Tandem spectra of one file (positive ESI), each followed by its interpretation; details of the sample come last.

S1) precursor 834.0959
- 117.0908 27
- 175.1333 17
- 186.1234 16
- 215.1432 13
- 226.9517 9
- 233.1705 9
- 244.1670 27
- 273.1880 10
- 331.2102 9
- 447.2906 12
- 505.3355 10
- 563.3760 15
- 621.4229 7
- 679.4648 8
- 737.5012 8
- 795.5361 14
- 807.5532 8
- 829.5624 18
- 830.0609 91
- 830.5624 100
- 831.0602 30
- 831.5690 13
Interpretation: No confident match or formula. RT = 539 s

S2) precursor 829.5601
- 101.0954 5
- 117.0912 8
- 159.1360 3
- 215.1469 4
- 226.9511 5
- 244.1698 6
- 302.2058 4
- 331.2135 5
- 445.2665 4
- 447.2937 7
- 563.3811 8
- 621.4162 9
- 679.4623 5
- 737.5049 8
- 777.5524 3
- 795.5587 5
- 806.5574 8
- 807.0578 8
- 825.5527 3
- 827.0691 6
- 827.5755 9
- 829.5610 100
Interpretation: By mass alone: 117.0912 C6H13O2+. RT = 539 s

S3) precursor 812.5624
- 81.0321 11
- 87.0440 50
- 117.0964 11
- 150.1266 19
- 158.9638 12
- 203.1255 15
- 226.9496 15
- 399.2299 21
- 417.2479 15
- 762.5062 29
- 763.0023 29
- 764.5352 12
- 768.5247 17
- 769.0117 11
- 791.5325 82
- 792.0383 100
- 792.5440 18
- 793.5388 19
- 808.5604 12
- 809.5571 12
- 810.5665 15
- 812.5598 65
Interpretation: By mass alone: 150.1266 C10H16N+, 87.0440 C4H7O2+. RT = 542 s

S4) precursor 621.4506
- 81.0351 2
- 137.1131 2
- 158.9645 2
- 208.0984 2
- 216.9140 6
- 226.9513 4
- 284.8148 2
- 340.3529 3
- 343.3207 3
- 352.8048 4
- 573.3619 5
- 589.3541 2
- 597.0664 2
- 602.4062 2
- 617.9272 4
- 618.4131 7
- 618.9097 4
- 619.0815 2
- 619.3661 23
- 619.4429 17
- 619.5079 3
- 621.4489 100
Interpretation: Tentative composition C38H62NaO5+. Another ion of the same compound would help confirm this. RT = 550 s

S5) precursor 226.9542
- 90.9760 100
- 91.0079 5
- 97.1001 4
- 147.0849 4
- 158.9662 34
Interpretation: Probably not a sample metabolite as such: salt cluster ion, C3HO4F3Na3+. (p = 0.97). RT = 552 s

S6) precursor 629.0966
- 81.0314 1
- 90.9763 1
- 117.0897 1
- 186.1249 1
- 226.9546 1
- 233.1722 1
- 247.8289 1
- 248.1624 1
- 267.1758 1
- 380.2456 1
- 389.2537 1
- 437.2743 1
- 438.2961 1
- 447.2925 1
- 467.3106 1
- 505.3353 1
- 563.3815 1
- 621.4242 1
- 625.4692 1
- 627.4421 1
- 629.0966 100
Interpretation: Reads as inorganic or metal-containing ion. A better scan would help confirm this. (p = 0.54). RT = 571 s

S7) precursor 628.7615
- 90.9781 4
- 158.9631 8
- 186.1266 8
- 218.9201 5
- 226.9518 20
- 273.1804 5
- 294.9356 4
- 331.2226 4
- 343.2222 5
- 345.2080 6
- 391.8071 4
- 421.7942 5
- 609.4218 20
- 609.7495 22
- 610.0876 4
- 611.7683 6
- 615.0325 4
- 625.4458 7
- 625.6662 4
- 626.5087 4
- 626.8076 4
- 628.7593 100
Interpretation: Reads as inorganic or metal-containing ion. A better scan would help confirm this. (p = 0.74). RT = 565 s

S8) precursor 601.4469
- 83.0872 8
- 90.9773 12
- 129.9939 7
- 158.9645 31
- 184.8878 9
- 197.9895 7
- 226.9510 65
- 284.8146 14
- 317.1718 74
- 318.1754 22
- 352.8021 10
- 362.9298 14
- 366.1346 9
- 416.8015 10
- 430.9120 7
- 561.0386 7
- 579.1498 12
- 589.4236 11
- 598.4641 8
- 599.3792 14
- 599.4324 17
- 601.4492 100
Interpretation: Tentative composition C37H61O6+. RT = 546 s

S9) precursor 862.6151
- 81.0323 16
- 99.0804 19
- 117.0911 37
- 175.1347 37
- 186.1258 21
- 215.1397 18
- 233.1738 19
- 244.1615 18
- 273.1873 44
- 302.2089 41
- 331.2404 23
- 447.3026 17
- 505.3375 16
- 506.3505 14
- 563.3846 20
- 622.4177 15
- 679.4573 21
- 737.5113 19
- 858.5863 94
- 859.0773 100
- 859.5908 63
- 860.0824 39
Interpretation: By mass alone: 117.0911 C6H13O2+. RT = 547 s

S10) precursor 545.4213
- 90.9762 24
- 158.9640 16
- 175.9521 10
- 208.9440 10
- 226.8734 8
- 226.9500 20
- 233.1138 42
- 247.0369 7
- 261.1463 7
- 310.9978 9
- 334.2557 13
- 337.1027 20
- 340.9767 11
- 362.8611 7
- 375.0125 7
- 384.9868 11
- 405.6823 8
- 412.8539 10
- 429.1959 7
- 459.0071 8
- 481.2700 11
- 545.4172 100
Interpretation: Tentative composition C34H57O5+. A better scan would help confirm this. Some main peaks are unassigned, so the spectrum may be mixed. RT = 554 s

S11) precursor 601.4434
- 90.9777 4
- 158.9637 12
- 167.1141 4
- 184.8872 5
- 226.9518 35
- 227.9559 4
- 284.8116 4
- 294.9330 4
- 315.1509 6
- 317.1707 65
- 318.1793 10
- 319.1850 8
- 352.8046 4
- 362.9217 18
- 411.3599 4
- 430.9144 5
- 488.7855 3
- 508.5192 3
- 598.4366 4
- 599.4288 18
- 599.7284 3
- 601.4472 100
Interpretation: Tentative composition C37H61O6+. A better scan would help confirm this. RT = 552 s

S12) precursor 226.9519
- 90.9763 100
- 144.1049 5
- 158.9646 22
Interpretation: Probably not a sample metabolite as such: salt cluster ion, C3HO4F3Na3+. (p = 0.97). RT = 564 s

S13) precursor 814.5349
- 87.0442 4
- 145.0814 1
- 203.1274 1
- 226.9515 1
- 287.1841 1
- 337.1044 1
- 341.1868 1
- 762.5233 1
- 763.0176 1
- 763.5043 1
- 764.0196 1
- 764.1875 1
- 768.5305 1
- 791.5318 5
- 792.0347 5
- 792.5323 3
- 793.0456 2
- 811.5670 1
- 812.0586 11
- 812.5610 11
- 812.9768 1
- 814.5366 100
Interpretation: By mass alone: 87.0442 C4H7O2+. RT = 542 s

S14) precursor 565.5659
- 90.9734 3
- 158.9646 4
- 226.9526 27
- 248.1643 4
- 281.2941 17 C18H37N2+
- 282.2786 87 C18H36NO+
- 283.2788 14
- 284.2882 7
- 299.2547 5
- 299.3035 16
- 300.3066 5
- 302.2085 4
- 309.3291 22
- 310.3095 100 C20H40NO+
- 311.3144 24
- 327.3362 18 C20H43N2O+
- 362.9214 5
- 430.9120 6
- 438.7844 3
- 562.4147 4
- 563.3815 8
- 565.5689 83 C36H73N2O2+ precursor
Interpretation: Likely N-[2-(hexadecanoylamino)ethyl]octadecanamide, CCCCCCCCCCCCCCCCCC(=O)NCCNC(=O)CCCCCCCCCCCCCCC or a close isomer (C36H72N2O2, [M+H]+). Class: Fatty Acyls. A better scan would help confirm this. (p = 0.71). RT = 541 s.
Chance of each structure for C36H72N2O2 [M+H]+: N-[2-(hexadecanoylamino)ethyl]octadecanamide, CCCCCCCCCCCCCCCCCC(=O)NCCNC(=O)CCCCCCCCCCCCCCC, p=71%; something else, p=29%

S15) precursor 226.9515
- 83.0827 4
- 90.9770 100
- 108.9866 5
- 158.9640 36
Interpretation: Probably not a sample metabolite as such: salt cluster ion, C3HO4F3Na3+. (p = 0.97). RT = 570 s

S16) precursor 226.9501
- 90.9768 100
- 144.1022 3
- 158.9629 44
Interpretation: Probably not a sample metabolite as such: salt cluster ion, C3HO4F3Na3+. A better scan would help confirm this. (p = 0.95). RT = 568 s

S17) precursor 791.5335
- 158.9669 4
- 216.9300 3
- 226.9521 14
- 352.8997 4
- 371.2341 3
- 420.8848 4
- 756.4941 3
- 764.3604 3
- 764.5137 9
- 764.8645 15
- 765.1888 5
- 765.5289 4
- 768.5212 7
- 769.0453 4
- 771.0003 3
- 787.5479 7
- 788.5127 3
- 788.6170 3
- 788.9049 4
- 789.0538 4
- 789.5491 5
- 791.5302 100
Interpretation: Losses from the precursor: H2O + NH3 to 756.4941. RT = 566 s

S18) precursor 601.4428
- 90.9768 8
- 158.9641 12
- 226.9487 20
- 271.2563 4
- 317.1216 4
- 317.1725 100 C19H25O4+
- 318.1754 16
- 319.1939 4
- 362.9236 9
- 365.1402 3
- 386.2783 3
- 411.3636 8 C29H47O+
- 412.3649 4
- 430.9136 5
- 599.4244 14
- 601.4422 88 C37H61O6+ precursor
Interpretation: Tentative composition C37H61O6+. A better scan would help confirm this. (p = 0.80). RT = 551 s

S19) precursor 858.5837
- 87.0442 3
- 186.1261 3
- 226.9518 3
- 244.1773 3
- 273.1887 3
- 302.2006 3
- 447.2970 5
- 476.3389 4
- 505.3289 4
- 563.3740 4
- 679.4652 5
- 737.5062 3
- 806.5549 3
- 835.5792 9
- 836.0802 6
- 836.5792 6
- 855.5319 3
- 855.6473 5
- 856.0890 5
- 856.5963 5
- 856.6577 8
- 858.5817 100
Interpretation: By mass alone: 87.0442 C4H7O2+. RT = 551 s

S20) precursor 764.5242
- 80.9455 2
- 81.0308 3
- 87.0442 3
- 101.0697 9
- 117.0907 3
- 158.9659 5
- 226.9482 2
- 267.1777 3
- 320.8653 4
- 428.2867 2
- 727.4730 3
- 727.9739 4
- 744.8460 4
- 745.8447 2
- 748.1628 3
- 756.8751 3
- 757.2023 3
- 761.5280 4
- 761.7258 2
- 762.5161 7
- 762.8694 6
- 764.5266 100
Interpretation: Tentative composition C43H75NO8P+. A better scan would help confirm this. RT = 541 s

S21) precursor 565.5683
- 81.0302 6
- 117.0921 5
- 158.9637 5
- 226.9506 15
- 228.8187 6
- 247.8297 5
- 281.2975 13
- 282.2790 60 C18H36NO+
- 283.2845 17
- 294.9357 5
- 299.3050 13 C18H39N2O+
- 300.3096 5
- 309.3298 10
- 310.3092 47 C20H40NO+
- 311.3190 11
- 327.3341 12
- 362.9259 9
- 430.9093 4
- 447.2892 4
- 562.4254 5
- 563.3840 11
- 565.5686 100 C36H73N2O2+ precursor
Interpretation: Likely N-[2-(hexadecanoylamino)ethyl]octadecanamide, CCCCCCCCCCCCCCCCCC(=O)NCCNC(=O)CCCCCCCCCCCCCCC or a close isomer (C36H72N2O2, [M+H]+). (p = 0.75). RT = 539 s.
Chance of each structure for C36H72N2O2 [M+H]+: N-[2-(hexadecanoylamino)ethyl]octadecanamide, CCCCCCCCCCCCCCCCCC(=O)NCCNC(=O)CCCCCCCCCCCCCCC, p=75%; something else, p=25%

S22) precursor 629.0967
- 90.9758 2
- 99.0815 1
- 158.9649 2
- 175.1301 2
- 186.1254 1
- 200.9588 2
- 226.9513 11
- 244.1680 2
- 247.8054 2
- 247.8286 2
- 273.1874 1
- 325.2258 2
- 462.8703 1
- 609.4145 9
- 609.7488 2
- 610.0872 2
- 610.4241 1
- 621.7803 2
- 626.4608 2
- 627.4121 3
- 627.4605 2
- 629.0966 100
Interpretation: Reads as inorganic or metal-containing ion. A better scan would help confirm this. (p = 0.78). RT = 566 s

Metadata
Organism: Homo sapiens
Mass spectrometer: maXis
Preparation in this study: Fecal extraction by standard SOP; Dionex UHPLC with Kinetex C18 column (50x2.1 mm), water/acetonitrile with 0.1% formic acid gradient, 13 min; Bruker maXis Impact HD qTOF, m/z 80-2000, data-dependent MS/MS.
Material: feces
Title: Danone fermentation study
Tags: fecal, fermentation, fermented foods
